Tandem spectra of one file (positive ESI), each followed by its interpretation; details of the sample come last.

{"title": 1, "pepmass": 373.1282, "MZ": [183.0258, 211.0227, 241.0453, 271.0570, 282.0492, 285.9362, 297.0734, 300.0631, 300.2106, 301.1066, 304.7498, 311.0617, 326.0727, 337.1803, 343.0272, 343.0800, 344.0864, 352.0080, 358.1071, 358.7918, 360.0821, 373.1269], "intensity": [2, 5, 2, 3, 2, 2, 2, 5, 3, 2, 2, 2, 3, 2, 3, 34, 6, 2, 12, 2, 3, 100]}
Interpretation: Tentatively Tangeritin, COc1ccc(-c2cc(=O)c3c(OC)c(OC)c(OC)c(OC)c3o2)cc1 or a related isomer (C20H20O7, [M+H]+). Likely class: Flavonoids. Retention time: 5.7 min.
Structure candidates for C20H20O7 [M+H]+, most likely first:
- 0.15 Tangeritin, COc1ccc(-c2cc(=O)c3c(OC)c(OC)c(OC)c(OC)c3o2)cc1
- 0.04 Sinensetin, COc1ccc(-c2cc(=O)c3c(OC)c(OC)c(OC)cc3o2)cc1OC
- 0.81 not listed
Fragment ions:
- 373.1269 C20H21O7+ precursor
- 343.0800 C18H15O7+ (C2H6 lost)
- 301.1066 C17H17O5+ (C3H4O2 lost)
- 297.0734 C17H13O5+ (C3H8O2 lost)
- 271.0570 C15H11O5+
- 211.0227 C9H7O6+

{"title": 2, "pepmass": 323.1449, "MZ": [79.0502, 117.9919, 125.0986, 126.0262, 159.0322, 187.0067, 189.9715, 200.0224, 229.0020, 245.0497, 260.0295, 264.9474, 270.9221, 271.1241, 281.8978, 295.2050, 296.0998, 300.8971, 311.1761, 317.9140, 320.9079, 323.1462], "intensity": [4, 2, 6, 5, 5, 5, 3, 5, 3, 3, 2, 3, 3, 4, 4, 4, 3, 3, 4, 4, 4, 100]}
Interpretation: Ion formula C15H24NaO6+; adduct and structure open. This ion alone may not settle the call. Retention time: 5.9 min.

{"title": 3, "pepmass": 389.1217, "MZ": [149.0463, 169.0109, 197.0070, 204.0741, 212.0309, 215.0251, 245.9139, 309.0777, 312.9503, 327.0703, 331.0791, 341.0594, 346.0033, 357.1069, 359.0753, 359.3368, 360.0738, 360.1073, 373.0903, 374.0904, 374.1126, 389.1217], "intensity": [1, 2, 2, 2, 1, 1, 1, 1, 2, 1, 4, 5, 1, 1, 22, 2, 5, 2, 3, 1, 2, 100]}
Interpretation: Ion C20H21O8+, likely [M+H]+ of C20H20O8; structure open. Retention time: 6.0 min.
Fragment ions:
- 389.1217 C20H21O8+ precursor
- 373.0903 C19H17O8+ (CH4 lost)
- 359.0753 C18H15O8+ (C2H6 lost)
- 331.0791 C17H15O7+ (C3H6O lost)
- 197.0070 C8H5O6+

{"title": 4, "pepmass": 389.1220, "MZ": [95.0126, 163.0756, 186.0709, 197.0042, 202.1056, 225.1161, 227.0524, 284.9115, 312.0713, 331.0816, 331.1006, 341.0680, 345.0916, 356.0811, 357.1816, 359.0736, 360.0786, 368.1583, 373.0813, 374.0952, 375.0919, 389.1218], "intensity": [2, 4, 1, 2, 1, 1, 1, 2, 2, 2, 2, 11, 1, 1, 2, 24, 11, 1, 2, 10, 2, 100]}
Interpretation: Ion C20H21O8+, likely [M+H]+ of C20H20O8; structure open. Retention time: 6.0 min.

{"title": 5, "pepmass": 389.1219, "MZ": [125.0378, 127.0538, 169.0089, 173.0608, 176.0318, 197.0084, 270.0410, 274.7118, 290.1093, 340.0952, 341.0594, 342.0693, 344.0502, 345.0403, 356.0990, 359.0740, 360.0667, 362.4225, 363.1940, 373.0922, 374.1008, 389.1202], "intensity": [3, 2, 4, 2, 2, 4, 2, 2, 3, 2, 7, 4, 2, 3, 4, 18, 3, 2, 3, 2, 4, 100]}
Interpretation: Ion C20H21O8+, likely [M+H]+ of C20H20O8; structure open. Retention time: 6.1 min.

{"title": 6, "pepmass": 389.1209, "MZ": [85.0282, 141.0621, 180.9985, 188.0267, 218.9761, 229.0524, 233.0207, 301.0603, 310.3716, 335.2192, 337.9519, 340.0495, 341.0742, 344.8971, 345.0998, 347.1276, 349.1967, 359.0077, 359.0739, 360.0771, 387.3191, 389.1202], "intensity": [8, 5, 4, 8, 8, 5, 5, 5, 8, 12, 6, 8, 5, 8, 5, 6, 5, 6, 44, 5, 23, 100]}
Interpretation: Ion formula C20H21O8+; adduct and structure open. A better scan would help confirm this. Retention time: 6.1 min.

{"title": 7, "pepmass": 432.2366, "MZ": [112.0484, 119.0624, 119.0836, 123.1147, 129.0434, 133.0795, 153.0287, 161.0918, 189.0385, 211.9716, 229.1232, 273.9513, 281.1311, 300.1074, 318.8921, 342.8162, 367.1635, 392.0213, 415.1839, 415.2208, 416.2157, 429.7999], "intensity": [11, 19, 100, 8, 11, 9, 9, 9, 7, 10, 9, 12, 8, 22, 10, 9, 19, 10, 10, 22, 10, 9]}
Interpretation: Ion formula probably C24H34NO6+. A better scan would help confirm this. Much of the strong signal is not assigned to this ion. Retention time: 6.1 min.

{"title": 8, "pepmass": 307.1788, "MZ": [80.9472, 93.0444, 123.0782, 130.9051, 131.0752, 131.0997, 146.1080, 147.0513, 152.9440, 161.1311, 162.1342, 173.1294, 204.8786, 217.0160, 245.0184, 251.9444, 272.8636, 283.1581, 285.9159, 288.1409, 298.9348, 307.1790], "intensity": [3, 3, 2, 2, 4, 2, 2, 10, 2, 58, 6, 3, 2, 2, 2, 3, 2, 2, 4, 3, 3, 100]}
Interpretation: Ion formula C20H23N2O+; adduct and structure open. A better scan would help confirm this. Retention time: 8.2 min.
Fragment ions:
- 307.1790 C20H23N2O+ precursor
- 161.1311 C12H17+
- 93.0444 C5H5N2+

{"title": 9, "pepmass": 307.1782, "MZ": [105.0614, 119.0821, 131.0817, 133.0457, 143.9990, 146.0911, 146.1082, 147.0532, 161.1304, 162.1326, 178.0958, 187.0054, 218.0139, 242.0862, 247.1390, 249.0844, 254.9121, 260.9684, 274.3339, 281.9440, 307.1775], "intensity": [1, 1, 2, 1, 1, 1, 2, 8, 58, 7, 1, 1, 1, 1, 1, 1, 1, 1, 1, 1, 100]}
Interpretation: Ion formula C20H23N2O+; adduct and structure open. A better scan would help confirm this. Retention time: 8.2 min.

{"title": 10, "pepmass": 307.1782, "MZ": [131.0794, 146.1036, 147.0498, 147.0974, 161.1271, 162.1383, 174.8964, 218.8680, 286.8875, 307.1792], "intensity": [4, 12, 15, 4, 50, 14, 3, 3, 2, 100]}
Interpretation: Ion formula C20H23N2O+; adduct and structure open. A better scan would help confirm this. Retention time: 8.3 min.

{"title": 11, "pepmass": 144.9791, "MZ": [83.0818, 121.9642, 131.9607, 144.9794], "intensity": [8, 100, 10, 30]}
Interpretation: Likely inorganic or metal-containing ion. A better scan would help confirm this. Retention time: 8.6 min.

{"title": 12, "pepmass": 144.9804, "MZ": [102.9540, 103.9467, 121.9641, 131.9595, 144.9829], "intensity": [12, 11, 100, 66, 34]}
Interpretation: Ion formula probably C2H7ClO3P+. A better scan would help confirm this. Much of the strong signal is not assigned to this ion. Retention time: 8.6 min.

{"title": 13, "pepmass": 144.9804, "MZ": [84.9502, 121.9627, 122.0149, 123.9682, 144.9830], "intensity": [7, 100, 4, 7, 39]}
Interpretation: Ion formula probably C2H7ClO3P+. A better scan would help confirm this. Much of the strong signal is not assigned to this ion. Retention time: 8.6 min.

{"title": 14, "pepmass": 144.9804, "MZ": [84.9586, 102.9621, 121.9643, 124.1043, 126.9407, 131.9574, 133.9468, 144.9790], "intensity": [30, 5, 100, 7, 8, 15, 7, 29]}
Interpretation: Ion formula probably C2H7ClO3P+. A better scan would help confirm this. Much of the strong signal is not assigned to this ion. Retention time: 8.7 min.

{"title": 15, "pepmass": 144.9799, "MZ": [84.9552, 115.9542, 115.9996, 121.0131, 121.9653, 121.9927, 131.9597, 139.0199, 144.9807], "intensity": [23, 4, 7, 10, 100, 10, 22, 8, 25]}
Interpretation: Likely inorganic or metal-containing ion. A better scan would help confirm this. Retention time: 8.8 min.

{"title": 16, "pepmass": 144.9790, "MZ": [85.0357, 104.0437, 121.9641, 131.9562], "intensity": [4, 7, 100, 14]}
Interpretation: Likely inorganic or metal-containing ion. A better scan would help confirm this. Retention time: 8.8 min.

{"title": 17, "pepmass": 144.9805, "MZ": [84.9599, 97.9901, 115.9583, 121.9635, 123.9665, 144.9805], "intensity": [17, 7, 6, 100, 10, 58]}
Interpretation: Ion formula probably C2H7ClO3P+. A better scan would help confirm this. Much of the strong signal is not assigned to this ion. Retention time: 8.9 min.

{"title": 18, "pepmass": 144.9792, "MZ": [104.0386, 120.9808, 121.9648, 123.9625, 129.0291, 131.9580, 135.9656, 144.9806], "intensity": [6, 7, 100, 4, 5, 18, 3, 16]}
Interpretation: Likely inorganic or metal-containing ion. A better scan would help confirm this. Retention time: 8.9 min.

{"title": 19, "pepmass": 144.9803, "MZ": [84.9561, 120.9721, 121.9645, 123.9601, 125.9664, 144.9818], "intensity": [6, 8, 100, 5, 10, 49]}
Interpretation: Ion formula probably C2H7ClO3P+. A better scan would help confirm this. Much of the strong signal is not assigned to this ion. Retention time: 9.0 min.

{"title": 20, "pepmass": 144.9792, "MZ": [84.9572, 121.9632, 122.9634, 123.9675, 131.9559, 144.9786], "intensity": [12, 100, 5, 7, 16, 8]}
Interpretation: Likely inorganic or metal-containing ion. A better scan would help confirm this. Retention time: 9.0 min.

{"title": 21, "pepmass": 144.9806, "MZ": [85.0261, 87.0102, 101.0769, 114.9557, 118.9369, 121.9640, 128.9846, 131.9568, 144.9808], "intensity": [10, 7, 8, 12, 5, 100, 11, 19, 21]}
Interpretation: Ion formula probably C2H7ClO3P+. A better scan would help confirm this. Much of the strong signal is not assigned to this ion. Retention time: 9.1 min.

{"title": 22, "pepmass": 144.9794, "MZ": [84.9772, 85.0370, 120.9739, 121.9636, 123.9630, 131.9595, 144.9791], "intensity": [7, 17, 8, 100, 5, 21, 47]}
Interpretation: Likely inorganic or metal-containing ion. A better scan would help confirm this. Retention time: 9.1 min.

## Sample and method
Organism: Citrus sinensis
Mass spectrometer: maXis 4G
Run details: material: leaf; extract: ethanol; strain: Valencia orange
Dataset: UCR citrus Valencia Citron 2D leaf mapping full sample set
